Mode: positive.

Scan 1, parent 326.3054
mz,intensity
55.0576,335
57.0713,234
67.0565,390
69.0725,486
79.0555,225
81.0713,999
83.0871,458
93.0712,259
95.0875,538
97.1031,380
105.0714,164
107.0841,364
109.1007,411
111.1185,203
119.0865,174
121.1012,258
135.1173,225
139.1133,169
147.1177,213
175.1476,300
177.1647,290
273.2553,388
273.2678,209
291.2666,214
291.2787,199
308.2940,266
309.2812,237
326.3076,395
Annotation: Composition C20H40NO2+; not identified further. A better scan would help confirm this. tR 483 s.

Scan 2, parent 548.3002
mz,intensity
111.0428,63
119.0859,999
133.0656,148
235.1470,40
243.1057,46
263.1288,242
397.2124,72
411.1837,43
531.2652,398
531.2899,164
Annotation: Ion C33H42NO6+, likely [M+NH4]+ of C33H38O6; structure open. A better scan would help confirm this. Estimated probability 0.83. tR 485 s.
Annotated peaks: 263.1288 C15H19O4+; 235.1470 C18H19+; 133.0656 C9H9O+; 119.0859 C9H11+

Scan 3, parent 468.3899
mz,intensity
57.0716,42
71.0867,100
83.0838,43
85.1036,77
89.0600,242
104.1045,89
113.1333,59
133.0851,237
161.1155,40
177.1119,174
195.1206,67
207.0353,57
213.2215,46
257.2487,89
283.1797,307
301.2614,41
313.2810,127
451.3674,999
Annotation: Composition C24H54NO7+; not identified further. A better scan would help confirm this. tR 484 s.

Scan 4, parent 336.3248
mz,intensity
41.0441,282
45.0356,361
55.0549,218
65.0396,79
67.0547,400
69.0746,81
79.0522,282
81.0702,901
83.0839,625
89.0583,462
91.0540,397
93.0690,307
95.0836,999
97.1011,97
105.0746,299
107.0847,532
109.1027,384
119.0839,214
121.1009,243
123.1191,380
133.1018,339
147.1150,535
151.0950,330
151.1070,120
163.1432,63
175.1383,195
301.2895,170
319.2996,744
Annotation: Composition C22H42NO+; not identified further. A better scan would help confirm this. tR 485 s.

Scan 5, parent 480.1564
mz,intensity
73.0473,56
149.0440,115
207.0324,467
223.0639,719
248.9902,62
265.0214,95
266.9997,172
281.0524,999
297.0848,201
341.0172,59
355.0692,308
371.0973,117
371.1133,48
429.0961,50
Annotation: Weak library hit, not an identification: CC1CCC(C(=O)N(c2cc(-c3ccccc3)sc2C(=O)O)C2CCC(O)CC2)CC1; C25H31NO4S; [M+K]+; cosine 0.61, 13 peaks. tR 483 s.

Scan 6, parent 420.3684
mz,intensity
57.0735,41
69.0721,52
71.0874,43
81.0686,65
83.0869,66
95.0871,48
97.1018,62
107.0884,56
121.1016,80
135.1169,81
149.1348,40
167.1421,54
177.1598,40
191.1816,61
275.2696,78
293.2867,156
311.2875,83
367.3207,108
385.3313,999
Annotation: Ion formula probably C23H50NO5+. Another ion of the same compound would help confirm this. Estimated probability 0.79. tR 484 s.
Annotated peaks: 385.3313 C23H45O4+ (H2O + NH3 lost); 367.3207 C23H43O3+ (2 H2O + NH3 lost); 167.1421 C11H19O+; 135.1169 C10H15+; 121.1016 C9H13+; 97.1018 C7H13+

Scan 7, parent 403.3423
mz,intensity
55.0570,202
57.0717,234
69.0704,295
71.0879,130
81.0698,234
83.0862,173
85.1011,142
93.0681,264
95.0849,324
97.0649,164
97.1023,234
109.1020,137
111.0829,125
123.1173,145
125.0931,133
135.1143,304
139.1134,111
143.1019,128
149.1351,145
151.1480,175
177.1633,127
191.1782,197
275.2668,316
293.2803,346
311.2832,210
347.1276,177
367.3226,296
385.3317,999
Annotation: Ion formula probably C23H47O5+. Estimated probability 0.83. tR 483 s.
Annotated peaks: 385.3317 C23H45O4+ (H2O lost); 367.3226 C23H43O3+ (2 H2O lost); 191.1782 C14H23+; 177.1633 C13H21+; 151.1480 C11H19+; 123.1173 C9H15+; 109.1020 C8H13+; 97.1023 C7H13+; 97.0649 C6H9O+; 95.0849 C7H11+; 85.1011 C6H13+; 83.0862 C6H11+; 81.0698 C6H9+; 69.0704 C5H9+
Possible structures for C23H46O5 [M+H]+ (probability): [3-hydroxy-2,2-bis(hydroxymethyl)propyl] octadecanoate, CCCCCCCCCCCCCCCCCC(=O)OCC(CO)(CO)CO, p=10%; not listed, p=90%

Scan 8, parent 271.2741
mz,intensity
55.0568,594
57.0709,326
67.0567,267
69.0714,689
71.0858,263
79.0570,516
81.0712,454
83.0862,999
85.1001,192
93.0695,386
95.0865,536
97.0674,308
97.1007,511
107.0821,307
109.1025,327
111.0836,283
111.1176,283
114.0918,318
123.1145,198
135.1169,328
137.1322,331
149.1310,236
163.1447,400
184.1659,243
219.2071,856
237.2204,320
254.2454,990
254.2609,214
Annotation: Composition C16H35N2O+; not identified further. Another ion of the same compound would help confirm this. tR 487 s.

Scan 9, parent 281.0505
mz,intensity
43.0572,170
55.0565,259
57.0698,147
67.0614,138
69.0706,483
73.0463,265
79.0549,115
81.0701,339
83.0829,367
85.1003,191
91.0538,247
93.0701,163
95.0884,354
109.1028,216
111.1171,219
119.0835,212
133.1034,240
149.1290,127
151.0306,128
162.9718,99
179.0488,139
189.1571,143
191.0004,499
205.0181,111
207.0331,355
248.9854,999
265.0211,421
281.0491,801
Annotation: Small ions: 79.0549 C6H7+, 69.0706 C5H9+, 57.0698 C4H9+. tR 484 s.

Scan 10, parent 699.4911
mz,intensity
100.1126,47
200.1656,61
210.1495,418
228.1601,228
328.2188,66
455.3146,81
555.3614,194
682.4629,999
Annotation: Tentatively CCC(C)CC1OC(=O)C(C(C)C)N(C)C(=O)C(CC(C)C)OC(=O)C(C(C)C)N(C)C(=O)C(C(C)C)OC(=O)C(C(C)C)N(C)C1=O or a related isomer (C36H63N3O9, [M+NH4]+). Class: Peptidomimetics. Estimated probability 0.51. tR 483 s.
Annotated peaks: 682.4629 C36H64N3O9+ (NH3 lost); 555.3614 C29H51N2O8+; 455.3146 C24H43N2O6+; 228.1601 C12H22NO3+; 210.1495 C12H20NO2+; 200.1656 C11H22NO2+; 100.1126 C6H14N+
Possible structures for C36H63N3O9 [M+NH4]+ (probability): Enniatin A, CCC(C)C1C(=O)OC(C(C)C)C(=O)N(C)C(C(C)CC)C(=O)OC(C(C)C)C(=O)N(C)C(C(C)CC)C(=O)OC(C(C)C)C(=O)N1C, p=13%; CCC(C)CC1OC(=O)C(C(C)C)N(C)C(=O)C(CC(C)C)OC(=O)C(C(C)C)N(C)C(=O)C(C(C)C)OC(=O)C(C(C)C)N(C)C1=O, p=4%; Enniatin A2, CCC(C)C1C(=O)OC(C(C)C)C(=O)N(C)C(C(C)CC)C(=O)OC(C(C)C)C(=O)N(C)C(CC(C)C)C(=O)OC(C(C)C)C(=O)N1C, p=3%; not listed, p=80%

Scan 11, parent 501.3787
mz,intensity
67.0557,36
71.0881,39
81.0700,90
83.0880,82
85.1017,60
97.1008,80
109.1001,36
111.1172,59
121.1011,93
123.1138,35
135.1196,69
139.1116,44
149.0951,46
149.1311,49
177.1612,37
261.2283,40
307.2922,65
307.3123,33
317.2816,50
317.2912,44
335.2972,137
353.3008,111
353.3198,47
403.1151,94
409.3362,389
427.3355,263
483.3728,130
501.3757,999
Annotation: Ion formula probably C28H53O7+. Another ion of the same compound would help confirm this. tR 486 s.

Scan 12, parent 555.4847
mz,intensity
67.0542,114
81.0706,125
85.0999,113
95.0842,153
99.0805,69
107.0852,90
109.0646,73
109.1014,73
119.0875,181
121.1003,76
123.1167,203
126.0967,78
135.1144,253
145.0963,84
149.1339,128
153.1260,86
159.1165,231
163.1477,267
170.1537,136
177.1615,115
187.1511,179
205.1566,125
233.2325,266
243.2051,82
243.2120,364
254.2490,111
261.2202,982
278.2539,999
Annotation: Ion formula probably C36H63N2O2+. Estimated probability 0.79. tR 485 s.
Annotated peaks: 261.2202 C18H29O+; 254.2490 C16H32NO+; 243.2120 C18H27+; 243.2051 C13H27N2O2+; 170.1537 C10H20NO+; 163.1477 C12H19+; 159.1165 C12H15+; 145.0963 C6H13N2O2+; 123.1167 C9H15+; 121.1003 C9H13+; 109.1014 C8H13+; 109.0646 C7H9O+; 107.0852 C8H11+; 99.0805 C6H11O+; 81.0706 C6H9+; 67.0542 C5H7+

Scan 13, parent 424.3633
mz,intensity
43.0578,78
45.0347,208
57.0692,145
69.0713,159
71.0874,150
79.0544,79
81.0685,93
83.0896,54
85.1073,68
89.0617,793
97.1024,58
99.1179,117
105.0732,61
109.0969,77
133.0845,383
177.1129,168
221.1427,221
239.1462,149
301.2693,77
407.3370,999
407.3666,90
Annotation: Composition C22H50NO6+; not identified further. A better scan would help confirm this. tR 486 s.

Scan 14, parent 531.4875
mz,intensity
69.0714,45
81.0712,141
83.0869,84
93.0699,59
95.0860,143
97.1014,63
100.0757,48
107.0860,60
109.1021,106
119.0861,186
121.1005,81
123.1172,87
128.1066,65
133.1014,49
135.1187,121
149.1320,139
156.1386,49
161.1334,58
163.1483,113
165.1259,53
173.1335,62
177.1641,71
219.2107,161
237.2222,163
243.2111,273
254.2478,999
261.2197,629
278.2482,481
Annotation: Tentative formulas, best first: C34H63N2O2+ 0.69. The first would be C34H62N2O2 as [M+H]+. If C34H63N2O2+: fragment formulas: 278.2482 C18H32NO+, 261.2197 C18H29O+, 254.2478 C16H32NO+, 243.2111 C18H27+, 237.2222 C16H29O+, 219.2107 C16H27+, 177.1641 C13H21+, 173.1335 C13H17+, 163.1483 C12H19+, 161.1334 C12H17+, 156.1386 C9H18NO+, 149.1320 C11H17+, 133.1014 C10H13+, 128.1066 C7H14NO+, 123.1172 C9H15+, 121.1005 C9H13+, 119.0861 C9H11+, 109.1021 C8H13+, 107.0860 C8H11+, 100.0757 C5H10NO+, 97.1014 C7H13+, 95.0860 C7H11+, 93.0699 C7H9+. tR 486 s.

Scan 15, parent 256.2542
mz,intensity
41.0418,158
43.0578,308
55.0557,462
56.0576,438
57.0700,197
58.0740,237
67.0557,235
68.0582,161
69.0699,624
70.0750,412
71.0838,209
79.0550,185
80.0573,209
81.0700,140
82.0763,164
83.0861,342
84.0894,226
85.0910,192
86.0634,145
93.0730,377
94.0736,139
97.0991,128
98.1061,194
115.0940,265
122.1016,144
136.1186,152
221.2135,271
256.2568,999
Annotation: No annotation. tR 487 s.

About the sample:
Source given for the study: unidentified soil organisms
Mass spectrometer: TripleTOF 5600
Study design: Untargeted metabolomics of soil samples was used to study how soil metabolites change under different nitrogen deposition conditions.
Method: positive mode, TripleTOF 5600
Material: soil
Study: Nitrogen deposition soil samples
